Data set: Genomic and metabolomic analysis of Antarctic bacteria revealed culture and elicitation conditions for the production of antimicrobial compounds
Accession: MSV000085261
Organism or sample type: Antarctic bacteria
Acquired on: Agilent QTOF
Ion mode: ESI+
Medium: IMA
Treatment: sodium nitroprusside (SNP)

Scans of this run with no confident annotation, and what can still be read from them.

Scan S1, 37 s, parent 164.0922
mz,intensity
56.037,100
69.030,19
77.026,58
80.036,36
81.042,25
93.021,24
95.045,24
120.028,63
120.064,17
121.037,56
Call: [M+H]+ of C7H9N5; best candidate, uncertain: 6-dimethylaminopurine, CN(C)c1ncnc2nc[nH]c12. This scan alone may not settle the call. Confidence 0.64.
Candidates for C7H9N5 [M+H]+, with the chance of each: 6-dimethylaminopurine, CN(C)c1ncnc2nc[nH]c12: 0.64; none of these: 0.36

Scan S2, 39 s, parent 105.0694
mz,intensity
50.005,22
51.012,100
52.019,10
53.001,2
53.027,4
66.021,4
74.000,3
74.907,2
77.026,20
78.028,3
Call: Best ion formula, uncertain: C8H9+. This scan alone may not settle the call. Much of the strong signal is not assigned to this ion.

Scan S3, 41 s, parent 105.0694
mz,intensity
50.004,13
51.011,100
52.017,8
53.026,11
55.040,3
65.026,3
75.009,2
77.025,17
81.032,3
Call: Best ion formula, uncertain: C8H9+. This scan alone may not settle the call. Much of the strong signal is not assigned to this ion.

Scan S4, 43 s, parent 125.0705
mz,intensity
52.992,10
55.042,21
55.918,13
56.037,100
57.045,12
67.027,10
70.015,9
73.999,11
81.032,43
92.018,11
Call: C6H9N2O+; most likely C6H8N2O as [M+H]+. No structure assigned. This scan alone may not settle the call. Confidence 0.79.
Candidates for C6H8N2O [M+H]+, with the chance of each: 2-methoxy-3-methylpyrazine, COc1nccnc1C: 0.15; 3-oxa-6,7-diazatricyclo[3.2.2.02,4]non-6-ene, C1CC2N=NC1C1OC21: 0.03; none of these: 0.82
Peak assignments: 81.032 C5H5O+ (CH4N2 lost); 57.045 C2H5N2+ (C4H4O lost)

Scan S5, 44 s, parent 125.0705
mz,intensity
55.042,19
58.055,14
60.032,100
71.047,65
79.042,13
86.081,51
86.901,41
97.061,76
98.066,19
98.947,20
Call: Best ion formula, uncertain: C6H9N2O+.

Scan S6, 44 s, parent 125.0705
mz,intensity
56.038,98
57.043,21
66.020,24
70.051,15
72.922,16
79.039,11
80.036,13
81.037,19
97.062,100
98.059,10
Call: C6H9N2O+; most likely C6H8N2O as [M+H]+. No structure assigned. This scan alone may not settle the call. Confidence 0.79.
Candidates for C6H8N2O [M+H]+, with the chance of each: 2-methoxy-3-methylpyrazine, COc1nccnc1C: 0.15; 3-oxa-6,7-diazatricyclo[3.2.2.02,4]non-6-ene, C1CC2N=NC1C1OC21: 0.03; none of these: 0.82
Peak assignments: 98.059 C5H8NO+ (HCN lost)

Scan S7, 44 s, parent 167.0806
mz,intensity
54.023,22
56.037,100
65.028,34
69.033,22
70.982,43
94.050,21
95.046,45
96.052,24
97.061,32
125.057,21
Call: Best ion formula, uncertain: C8H11N2O2+. Much of the strong signal is not assigned to this ion.

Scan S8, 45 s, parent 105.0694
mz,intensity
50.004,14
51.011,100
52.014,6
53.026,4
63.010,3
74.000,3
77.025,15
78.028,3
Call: Best ion formula, uncertain: C8H9+. This scan alone may not settle the call. Much of the strong signal is not assigned to this ion.

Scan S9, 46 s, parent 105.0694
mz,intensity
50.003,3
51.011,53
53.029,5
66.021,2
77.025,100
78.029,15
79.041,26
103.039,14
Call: Best ion formula, uncertain: C8H9+. This scan alone may not settle the call. Much of the strong signal is not assigned to this ion.

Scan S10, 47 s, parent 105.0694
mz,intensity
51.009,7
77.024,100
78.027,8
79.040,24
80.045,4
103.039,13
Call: Best ion formula, uncertain: C8H9+. This scan alone may not settle the call.

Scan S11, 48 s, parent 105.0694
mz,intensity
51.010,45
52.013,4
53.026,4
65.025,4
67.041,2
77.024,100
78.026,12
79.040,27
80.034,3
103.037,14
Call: Best ion formula, uncertain: C8H9+. This scan alone may not settle the call. Much of the strong signal is not assigned to this ion.

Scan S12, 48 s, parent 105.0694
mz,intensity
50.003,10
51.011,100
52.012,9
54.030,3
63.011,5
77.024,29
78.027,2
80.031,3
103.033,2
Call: Best ion formula, uncertain: C8H9+. This scan alone may not settle the call. Much of the strong signal is not assigned to this ion.

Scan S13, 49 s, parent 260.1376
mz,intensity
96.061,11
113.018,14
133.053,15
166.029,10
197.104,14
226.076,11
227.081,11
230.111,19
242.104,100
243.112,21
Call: Precursor loses NH3 to 243.112. Tentative formulas, best first: C14H18N3O2+ (36% of fragment height). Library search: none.

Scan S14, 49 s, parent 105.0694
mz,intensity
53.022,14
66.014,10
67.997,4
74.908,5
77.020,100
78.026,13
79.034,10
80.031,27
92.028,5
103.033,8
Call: Best ion formula, uncertain: C8H9+. This scan alone may not settle the call. Much of the strong signal is not assigned to this ion.

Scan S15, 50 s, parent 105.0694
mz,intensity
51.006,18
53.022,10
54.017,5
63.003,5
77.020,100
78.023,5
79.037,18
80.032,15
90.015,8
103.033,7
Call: Best ion formula, uncertain: C8H9+. This scan alone may not settle the call. Much of the strong signal is not assigned to this ion.

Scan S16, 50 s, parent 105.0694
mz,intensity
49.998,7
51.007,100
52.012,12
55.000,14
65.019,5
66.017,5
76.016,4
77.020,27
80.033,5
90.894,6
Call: Best ion formula, uncertain: C8H9+. Much of the strong signal is not assigned to this ion.

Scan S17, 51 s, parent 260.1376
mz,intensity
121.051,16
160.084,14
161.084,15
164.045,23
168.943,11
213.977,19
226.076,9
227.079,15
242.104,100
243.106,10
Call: Tentative formulas, best first: C14H18N3O2+ (38% of fragment height). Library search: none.

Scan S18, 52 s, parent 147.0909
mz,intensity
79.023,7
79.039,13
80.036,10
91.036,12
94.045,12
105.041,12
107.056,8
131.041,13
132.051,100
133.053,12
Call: Best ion formula, uncertain: C9H11N2+. This scan alone may not settle the call.

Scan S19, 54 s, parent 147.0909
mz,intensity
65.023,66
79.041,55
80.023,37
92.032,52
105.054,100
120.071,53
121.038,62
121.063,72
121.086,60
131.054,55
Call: Best ion formula, uncertain: C9H11N2+. This scan alone may not settle the call.

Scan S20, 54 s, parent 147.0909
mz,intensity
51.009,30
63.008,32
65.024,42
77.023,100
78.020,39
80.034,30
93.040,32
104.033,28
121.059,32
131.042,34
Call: Best ion formula, uncertain: C9H11N2+. Much of the strong signal is not assigned to this ion.

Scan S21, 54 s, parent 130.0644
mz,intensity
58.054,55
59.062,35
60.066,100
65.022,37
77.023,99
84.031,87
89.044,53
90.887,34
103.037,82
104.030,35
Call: Composition C9H8N+; not identified further. This scan alone may not settle the call.

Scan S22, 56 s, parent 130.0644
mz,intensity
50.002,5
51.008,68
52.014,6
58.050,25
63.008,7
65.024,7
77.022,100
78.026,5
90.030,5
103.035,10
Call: Composition C9H8N+; not identified further. This scan alone may not settle the call. Much of the strong signal is not assigned to this ion.

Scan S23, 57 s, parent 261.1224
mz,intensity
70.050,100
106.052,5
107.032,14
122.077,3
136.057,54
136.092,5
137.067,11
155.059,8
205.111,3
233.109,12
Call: Composition C14H17N2O3+; not identified further. This scan alone may not settle the call.

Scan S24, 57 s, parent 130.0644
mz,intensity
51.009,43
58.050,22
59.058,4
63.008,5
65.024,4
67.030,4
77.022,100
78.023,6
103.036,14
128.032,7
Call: Composition C9H8N+; not identified further. This scan alone may not settle the call. Much of the strong signal is not assigned to this ion.

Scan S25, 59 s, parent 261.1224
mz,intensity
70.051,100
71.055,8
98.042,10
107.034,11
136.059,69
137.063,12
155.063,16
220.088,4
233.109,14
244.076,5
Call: Composition C14H17N2O3+; not identified further. This scan alone may not settle the call.

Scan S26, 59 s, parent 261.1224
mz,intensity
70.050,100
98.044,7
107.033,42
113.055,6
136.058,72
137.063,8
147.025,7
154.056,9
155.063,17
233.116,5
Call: Composition C14H17N2O3+; not identified further. This scan alone may not settle the call. Much of the strong signal is not assigned to this ion.

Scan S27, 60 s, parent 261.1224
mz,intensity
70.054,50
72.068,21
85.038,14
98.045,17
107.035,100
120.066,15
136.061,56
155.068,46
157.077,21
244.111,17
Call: Tentatively cyclo(tyrosyl-prolyl), O=C1NC(Cc2ccc(O)cc2)C(=O)N2CCCC12 or a related isomer (C14H16N2O3, [M+H]+). This scan alone may not settle the call. Confidence 0.54.
Candidates for C14H16N2O3 [M+H]+, with the chance of each: cyclo(tyrosyl-prolyl), O=C1NC(Cc2ccc(O)cc2)C(=O)N2CCCC12: 0.54; none of these: 0.46
Peak assignments: 157.077 C10H9N2+ (C4H8O3 lost); 120.066 C4H10NO3+ (C10H7N lost)

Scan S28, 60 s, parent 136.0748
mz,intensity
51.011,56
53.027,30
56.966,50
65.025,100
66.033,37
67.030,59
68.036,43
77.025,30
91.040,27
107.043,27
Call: Best ion formula, uncertain: C8H10NO+. Much of the strong signal is not assigned to this ion.

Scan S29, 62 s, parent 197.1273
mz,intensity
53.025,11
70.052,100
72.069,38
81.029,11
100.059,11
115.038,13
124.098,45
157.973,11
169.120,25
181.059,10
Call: Best ion formula, uncertain: C10H17N2O2+. This scan alone may not settle the call. Confidence 0.69.

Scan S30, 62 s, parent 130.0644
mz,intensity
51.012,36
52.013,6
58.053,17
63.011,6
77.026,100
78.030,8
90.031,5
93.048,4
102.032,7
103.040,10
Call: Best ion formula, uncertain: C9H8N+. Confidence 0.53.
Candidates for C9H7N [M+H]+, with the chance of each: Quinoline, c1ccc2ncccc2c1: 0.22; none of these: 0.78

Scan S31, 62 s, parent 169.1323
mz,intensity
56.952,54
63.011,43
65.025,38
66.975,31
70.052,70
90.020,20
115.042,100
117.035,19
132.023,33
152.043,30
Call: Best ion formula, uncertain: C9H17N2O+. This scan alone may not settle the call. Much of the strong signal is not assigned to this ion.

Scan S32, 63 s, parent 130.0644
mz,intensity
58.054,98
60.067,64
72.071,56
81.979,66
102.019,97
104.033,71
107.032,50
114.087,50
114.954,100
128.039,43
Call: Composition C9H8N+; not identified further. This scan alone may not settle the call.

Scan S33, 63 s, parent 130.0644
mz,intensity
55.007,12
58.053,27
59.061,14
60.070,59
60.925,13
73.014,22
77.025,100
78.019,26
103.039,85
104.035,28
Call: Composition C9H8N+; not identified further. This scan alone may not settle the call.

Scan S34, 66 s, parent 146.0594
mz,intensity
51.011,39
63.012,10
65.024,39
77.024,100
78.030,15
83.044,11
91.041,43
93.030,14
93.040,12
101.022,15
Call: Best ion formula, uncertain: C9H8NO+. Confidence 0.52.
